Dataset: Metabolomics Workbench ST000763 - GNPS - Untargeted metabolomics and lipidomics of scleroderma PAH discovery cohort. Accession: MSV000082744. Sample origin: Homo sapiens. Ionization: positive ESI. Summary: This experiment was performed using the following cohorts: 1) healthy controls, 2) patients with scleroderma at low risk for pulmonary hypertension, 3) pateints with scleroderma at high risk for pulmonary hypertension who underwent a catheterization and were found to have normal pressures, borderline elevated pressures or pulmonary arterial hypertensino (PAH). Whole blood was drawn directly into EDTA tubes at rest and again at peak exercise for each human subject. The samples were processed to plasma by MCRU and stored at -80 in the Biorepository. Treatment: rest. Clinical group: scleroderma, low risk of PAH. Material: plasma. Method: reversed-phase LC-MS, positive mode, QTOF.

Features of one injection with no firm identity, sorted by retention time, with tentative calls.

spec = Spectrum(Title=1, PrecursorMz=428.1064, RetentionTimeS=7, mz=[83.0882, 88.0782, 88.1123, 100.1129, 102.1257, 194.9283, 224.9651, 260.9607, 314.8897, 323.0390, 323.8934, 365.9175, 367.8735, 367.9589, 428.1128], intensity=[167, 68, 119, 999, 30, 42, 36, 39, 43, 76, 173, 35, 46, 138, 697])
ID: Small ions: 100.1129 C6H14N+, 88.1123 C5H14N+.

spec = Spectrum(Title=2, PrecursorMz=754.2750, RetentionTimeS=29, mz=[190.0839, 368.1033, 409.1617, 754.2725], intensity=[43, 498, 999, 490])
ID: Ranked ion formulas (unconfirmed): C31H48NO20+ 0.39.

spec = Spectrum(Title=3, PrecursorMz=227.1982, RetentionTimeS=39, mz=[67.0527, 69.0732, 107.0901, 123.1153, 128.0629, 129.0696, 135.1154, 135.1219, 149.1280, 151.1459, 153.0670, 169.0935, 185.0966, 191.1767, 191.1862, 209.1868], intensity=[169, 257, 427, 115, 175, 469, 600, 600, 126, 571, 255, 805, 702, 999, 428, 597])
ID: Not annotated.

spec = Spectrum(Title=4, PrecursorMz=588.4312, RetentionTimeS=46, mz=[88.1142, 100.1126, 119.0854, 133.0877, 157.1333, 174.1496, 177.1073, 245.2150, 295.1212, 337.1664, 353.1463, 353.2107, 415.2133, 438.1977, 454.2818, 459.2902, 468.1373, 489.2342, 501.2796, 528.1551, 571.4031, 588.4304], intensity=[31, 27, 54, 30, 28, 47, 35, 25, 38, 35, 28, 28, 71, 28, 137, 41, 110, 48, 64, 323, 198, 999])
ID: Small ions: 119.0854 C9H11+, 100.1126 C6H14N+.

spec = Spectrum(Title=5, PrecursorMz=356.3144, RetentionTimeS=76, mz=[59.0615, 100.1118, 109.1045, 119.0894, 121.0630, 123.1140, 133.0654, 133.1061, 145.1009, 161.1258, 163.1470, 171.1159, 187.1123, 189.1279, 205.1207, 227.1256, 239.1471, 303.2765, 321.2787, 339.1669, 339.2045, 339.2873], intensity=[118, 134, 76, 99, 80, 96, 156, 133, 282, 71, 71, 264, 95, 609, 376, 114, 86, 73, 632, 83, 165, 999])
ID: Best ion formula, uncertain: C21H42NO3+.

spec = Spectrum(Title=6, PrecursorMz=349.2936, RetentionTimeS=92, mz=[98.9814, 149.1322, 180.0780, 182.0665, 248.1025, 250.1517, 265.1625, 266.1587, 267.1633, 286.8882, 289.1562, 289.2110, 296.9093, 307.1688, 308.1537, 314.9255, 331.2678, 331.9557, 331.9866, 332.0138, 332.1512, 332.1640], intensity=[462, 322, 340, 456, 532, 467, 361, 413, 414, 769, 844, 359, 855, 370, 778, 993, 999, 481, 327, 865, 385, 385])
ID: Small ions: 149.1322 C11H17+.

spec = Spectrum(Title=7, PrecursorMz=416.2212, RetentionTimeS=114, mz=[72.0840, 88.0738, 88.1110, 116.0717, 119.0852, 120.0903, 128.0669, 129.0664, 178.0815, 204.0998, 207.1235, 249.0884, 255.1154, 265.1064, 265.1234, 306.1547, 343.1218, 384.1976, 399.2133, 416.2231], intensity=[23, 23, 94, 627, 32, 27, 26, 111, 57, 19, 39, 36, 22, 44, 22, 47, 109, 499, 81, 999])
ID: Neutral losses: CH4O to 384.1976. Small ions: 119.0852 C9H11+, 116.0717 C5H10NO2+.

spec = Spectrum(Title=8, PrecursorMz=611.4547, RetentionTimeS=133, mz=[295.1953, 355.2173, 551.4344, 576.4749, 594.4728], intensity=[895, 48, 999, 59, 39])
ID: Neutral losses: C2H4O2 to 551.4344. Ranked ion formulas (unconfirmed): C41H59N2O2+ 0.15.

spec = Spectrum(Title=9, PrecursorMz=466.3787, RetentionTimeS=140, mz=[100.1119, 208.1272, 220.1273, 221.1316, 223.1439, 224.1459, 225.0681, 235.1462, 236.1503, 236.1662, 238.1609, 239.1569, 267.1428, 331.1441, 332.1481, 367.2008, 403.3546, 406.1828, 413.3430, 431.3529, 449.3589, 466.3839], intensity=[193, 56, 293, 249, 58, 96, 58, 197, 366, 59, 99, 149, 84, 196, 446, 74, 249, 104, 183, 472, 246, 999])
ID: Small ions: 100.1119 C6H14N+.

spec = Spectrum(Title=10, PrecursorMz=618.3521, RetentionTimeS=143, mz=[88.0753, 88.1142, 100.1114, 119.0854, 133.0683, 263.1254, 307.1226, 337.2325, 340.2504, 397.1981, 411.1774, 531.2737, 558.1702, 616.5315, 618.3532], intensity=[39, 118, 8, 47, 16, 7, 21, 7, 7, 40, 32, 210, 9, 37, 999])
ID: Small ions: 119.0854 C9H11+, 88.0753 C4H10NO+.

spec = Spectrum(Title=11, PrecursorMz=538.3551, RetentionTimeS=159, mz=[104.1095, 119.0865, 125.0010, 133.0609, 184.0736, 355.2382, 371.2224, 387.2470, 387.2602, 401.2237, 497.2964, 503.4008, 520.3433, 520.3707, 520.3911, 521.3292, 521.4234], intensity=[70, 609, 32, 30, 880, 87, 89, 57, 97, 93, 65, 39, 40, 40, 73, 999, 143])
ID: Neutral losses: NH3 to 521.3292. Small ions: 119.0865 C9H11+.

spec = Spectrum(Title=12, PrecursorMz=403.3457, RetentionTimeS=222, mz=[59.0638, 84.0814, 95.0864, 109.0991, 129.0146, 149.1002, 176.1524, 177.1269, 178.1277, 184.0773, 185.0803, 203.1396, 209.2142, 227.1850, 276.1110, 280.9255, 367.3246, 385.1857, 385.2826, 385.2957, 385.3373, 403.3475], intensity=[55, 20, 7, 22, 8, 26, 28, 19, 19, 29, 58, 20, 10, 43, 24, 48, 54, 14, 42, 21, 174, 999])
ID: Neutral losses: H2O to 385.3373, 2 H2O to 367.3246. Small ions: 84.0814 C5H10N+.

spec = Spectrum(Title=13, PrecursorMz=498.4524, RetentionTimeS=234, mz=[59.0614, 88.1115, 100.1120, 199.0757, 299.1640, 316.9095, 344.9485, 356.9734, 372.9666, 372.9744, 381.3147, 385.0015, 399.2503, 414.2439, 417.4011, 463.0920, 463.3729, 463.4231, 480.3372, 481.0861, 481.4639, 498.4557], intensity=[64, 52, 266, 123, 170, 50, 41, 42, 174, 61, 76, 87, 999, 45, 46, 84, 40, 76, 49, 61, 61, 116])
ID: Small ions: 100.1120 C6H14N+, 88.1115 C5H14N+, 59.0614 C2H7N2+.

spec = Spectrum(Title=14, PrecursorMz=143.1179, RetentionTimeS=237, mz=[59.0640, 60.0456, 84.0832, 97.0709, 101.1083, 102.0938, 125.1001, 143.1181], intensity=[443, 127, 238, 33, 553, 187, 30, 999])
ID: Best ion formula, uncertain: C7H15N2O+. This spectrum alone may not be enough to confirm it.

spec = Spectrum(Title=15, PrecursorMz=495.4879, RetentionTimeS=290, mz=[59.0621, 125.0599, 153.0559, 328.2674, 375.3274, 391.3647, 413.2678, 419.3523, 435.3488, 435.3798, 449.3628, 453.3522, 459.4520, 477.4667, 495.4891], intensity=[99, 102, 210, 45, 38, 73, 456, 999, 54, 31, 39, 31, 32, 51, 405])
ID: Best ion formula, uncertain: C31H63N2O2+. This ion alone may not settle the call.
